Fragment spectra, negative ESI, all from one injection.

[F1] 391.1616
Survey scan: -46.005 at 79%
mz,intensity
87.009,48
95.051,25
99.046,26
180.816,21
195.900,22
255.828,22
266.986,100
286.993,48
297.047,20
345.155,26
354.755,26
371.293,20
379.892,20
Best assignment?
Losses from the precursor: CH2O2 to 345.155. Low-mass fragments fit 99.046 C5H7O2-, 95.051 C6H7O-, 87.009 C3H3O3-. Elutes at 1004 s. Energy setting: 30.

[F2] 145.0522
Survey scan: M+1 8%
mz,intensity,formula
57.034,6,C3H5O- (C3H4O3 lost)
59.014,2,
80.996,2,
81.035,1,
83.051,37,C5H7O- (CH2O3 lost)
86.983,1,
87.009,100,C3H3O3- (C3H6O lost)
88.013,1,
99.046,2,
99.083,2,
101.062,28,C5H9O2- (CO2 lost)
115.922,10,
127.041,22,C6H7O3- (H2O lost)
145.051,22,C6H9O4- (precursor)
Annotation?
Ion formula probably C6H9O4-. Elutes at 1008 s. Energy setting: 30.

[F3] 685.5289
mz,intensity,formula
50.982,3,
58.008,3,
78.959,45,O3P-
84.940,3,
168.044,100,C4H11NO4P-
171.002,4,
315.350,3,
411.756,3,
419.397,3,
488.444,3,
673.570,3,
685.533,46,C38H74N2O6P- (precursor)
What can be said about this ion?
Ion C38H74N2O6P-, likely [M-H]- of C38H75N2O6P; structure open. Elutes at 1010 s. Energy setting: 30.

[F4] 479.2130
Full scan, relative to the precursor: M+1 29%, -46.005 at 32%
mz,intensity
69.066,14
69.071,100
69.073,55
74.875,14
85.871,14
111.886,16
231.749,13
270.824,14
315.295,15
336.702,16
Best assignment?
Ion formula probably C21H35O12-. This ion alone may not settle the call. Some main peaks are unassigned, so the spectrum may be mixed. Elutes at 1011 s. Energy setting: 30.

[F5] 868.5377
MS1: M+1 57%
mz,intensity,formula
61.988,6,
73.990,2,
76.003,2,
92.976,2,
112.987,100,C2H2NaO4-
152.996,2,
253.217,2,
279.234,2,
338.027,2,
352.980,2,
363.909,2,
376.031,2,
566.411,2,
619.455,2,
653.433,2,
684.412,2,
What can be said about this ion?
Ion formula probably C44H80NNaO12P-. This ion alone may not settle the call. Elutes at 1019 s. Energy setting: 30.

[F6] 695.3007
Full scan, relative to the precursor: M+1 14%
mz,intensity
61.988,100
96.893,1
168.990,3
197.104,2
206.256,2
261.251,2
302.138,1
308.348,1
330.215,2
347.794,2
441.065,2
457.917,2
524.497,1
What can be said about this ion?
Formula candidates: C39H44N4O6P- (score 0.12, explains 65%). Elutes at 1028 s. Energy setting: 30.

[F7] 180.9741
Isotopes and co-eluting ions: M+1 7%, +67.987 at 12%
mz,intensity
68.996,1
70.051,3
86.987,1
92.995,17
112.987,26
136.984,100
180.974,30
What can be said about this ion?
Likely inorganic or metal-containing ion. Elutes at 1031 s. Energy setting: 30.

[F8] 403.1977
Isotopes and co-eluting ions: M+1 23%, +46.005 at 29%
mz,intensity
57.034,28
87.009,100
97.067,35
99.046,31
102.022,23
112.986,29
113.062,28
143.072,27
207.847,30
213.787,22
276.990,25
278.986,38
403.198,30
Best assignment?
Low-mass fragments fit 143.072 C7H11O3-, 97.067 C6H9O-, 87.009 C3H3O3-, 57.034 C3H5O-. Elutes at 1035 s. Energy setting: 30.

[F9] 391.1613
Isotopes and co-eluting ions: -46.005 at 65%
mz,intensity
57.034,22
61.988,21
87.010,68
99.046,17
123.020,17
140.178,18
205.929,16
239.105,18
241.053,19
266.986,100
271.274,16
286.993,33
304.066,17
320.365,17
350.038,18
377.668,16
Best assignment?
Ion formula probably C17H27O10-. This ion alone may not settle the call. Some main peaks are unassigned, so the spectrum may be mixed. Elutes at 1039 s. Energy setting: 30.

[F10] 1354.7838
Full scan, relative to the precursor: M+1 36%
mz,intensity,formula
100.041,7,C4H6NO2-
101.025,18,C4H5O3-
113.025,13,C5H5O3-
119.036,5,C4H7O4-
126.057,7,C6H8NO2-
142.052,7,C6H8NO3-
143.036,7,C6H7O4-
161.046,5,C6H9O5-
170.047,5,C7H8NO4-
179.057,5,C6H11O6-
202.073,7,C8H12NO5-
262.093,8,C10H16NO7-
290.088,100,C11H16NO8-
536.505,9,
698.561,5,
860.617,7,
1063.686,7,C54H99N2O18-
1354.783,11,C65H116N3O26- (precursor)
Which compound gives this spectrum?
[M-H]- of C65H117N3O26; a weak lead is CCCCCCCCCCCCCC=CC(O)C(COC1OC(CO)C(OC2OC(CO)C(OC3OC(COC4(C(=O)O)CC(O)C(NC(C)=O)C(C(O)C(O)CO)O4)C(O)C(O)C3NC(C)=O)C(O)C2O)C(O)C1O)NC(=O)CCCCCCCCCCCCCCC or something close to it. Class: Sphingolipids. Elutes at 1043 s. Energy setting: 30.
Chance of each structure for C65H117N3O26 [M-H]-: GM2 d18:1/16:0, CCCCCCCCCCCCCC=CC(O)C(COC1OC(CO)C(OC2OC(CO)C(OC3OC(CO)C(O)C(O)C3NC(C)=O)C(OC3(C(=O)O)CC(O)C(NC(C)=O)C(C(O)C(O)CO)O3)C2O)C(O)C1O)NC(=O)CCCCCCCCCCCCCCC (0.30); GM2 d20:1/14:0, CCCCCCCCCCCCCCCC=CC(O)C(COC1OC(CO)C(OC2OC(CO)C(OC3OC(CO)C(O)C(O)C3NC(C)=O)C(OC3(C(=O)O)CC(O)C(NC(C)=O)C(C(O)C(O)CO)O3)C2O)C(O)C1O)NC(=O)CCCCCCCCCCCCC (0.23); CCCCCCCCCCCCCC=CC(O)C(COC1OC(CO)C(OC2OC(CO)C(OC3OC(COC4(C(=O)O)CC(O)C(NC(C)=O)C(C(O)C(O)CO)O4)C(O)C(O)C3NC(C)=O)C(O)C2O)C(O)C1O)NC(=O)CCCCCCCCCCCCCCC (0.03); something else (0.44)

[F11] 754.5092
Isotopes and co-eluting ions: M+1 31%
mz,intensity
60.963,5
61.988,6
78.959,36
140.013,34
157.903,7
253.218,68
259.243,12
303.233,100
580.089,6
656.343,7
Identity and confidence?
Not annotated. Elutes at 1055 s. Energy setting: 30.

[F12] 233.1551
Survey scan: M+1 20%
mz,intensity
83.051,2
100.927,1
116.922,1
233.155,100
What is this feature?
Ion formula C15H21O2-; adduct and structure open. Elutes at 1059 s. Energy setting: 30.

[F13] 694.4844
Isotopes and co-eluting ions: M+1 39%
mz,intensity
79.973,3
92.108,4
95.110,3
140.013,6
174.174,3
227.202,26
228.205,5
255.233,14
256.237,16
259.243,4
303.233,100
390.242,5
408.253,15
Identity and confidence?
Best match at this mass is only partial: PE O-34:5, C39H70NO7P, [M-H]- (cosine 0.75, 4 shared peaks). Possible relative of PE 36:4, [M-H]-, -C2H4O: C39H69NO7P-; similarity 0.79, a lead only. Elutes at 1068 s. Energy setting: 30.

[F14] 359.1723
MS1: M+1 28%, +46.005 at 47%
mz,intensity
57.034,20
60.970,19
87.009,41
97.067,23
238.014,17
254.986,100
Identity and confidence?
Low-mass fragments fit 97.067 C6H9O-, 87.009 C3H3O3-, 57.034 C3H5O-. Elutes at 1069 s. Energy setting: 30.

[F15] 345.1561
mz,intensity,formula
53.036,13,
55.040,10,
57.034,20,C3H5O-
59.014,17,C2H3O2-
63.078,10,
75.016,11,
87.009,100,C3H3O3-
87.046,11,C4H7O2-
87.067,10,
99.046,25,
106.077,10,
113.062,18,C6H9O2-
127.041,15,C6H7O3-
143.072,17,C7H11O3-
221.142,10,
227.776,12,
280.983,87,
345.156,49,C16H25O8- (precursor)
Annotation?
Ion formula probably C16H25O8-. The call may need more than this one scan. The spectrum may be mixed. Elutes at 1078 s. Energy setting: 30.

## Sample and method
Organism: Homo sapiens
Mass spectrometer: Thermo Q Exactive Orbitrap
Study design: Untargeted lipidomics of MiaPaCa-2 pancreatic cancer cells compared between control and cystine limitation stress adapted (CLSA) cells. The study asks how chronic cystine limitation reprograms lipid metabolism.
Sample metadata: strain: MiaPaCa-2; material: pancreatic cancer cells; extract: methanol/MTBE/water lipid extraction (upper MTBE phase); chromatography: Reversed phase; Cadenza CD-C18 HPLC column (3.0 μm) 2.0 mm i.d. x 150 mm length (Imtakt, CD025)
Data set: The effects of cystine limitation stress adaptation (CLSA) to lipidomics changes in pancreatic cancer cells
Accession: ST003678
